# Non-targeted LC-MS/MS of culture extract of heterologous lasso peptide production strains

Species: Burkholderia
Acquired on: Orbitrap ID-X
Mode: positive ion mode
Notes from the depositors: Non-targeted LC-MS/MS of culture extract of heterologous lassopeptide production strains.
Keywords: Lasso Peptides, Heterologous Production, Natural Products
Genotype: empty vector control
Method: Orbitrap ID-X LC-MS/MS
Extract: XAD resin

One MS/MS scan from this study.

MsmsSpectrum(Spectrum="S1", SelectedIonMz=455.2409, PrecursorCharge="1+", RetentionTimeS=208, peak_mz=[110.0712,223.1556,251.1503,178.1339,86.0963,70.0651,188.0705,72.0807,205.0974,206.1289,290.1615,455.2384,318.1816,116.0706,234.1234,138.0661,269.1609,86.0599], RelativeIntensity=[999,751,693,208,130,119,85,58,55,47,43,41,40,36,35,35,32,26], assignment=["C5H8N3+","C11H19N4O+","C12H19N4O2+","C10H16N3+","C5H12N+","C4H8N+","C11H10NO2+","C4H10N+","C11H13N2O2+","C11H16N3O+","C14H20N5O2+","precursor","","","","","",""])
Interpretation: Tentatively CC(C)CC(NC(=O)C(N)Cc1cnc[nH]1)C(=O)NC(Cc1c[nH]c2ccccc12)C(=O)O or a related isomer (C23H30N6O4, [M+H]+). Likely class: Polypeptides. Confidence 0.51.
Possible structures for C23H30N6O4 [M+H]+ (probability): 42% CC(C)CC(NC(=O)C(N)Cc1cnc[nH]1)C(=O)NC(Cc1c[nH]c2ccccc12)C(=O)O; 18% CCC(C)C(NC(=O)C(N)Cc1cnc[nH]1)C(=O)NC(Cc1c[nH]c2ccccc12)C(=O)O; 40% something else
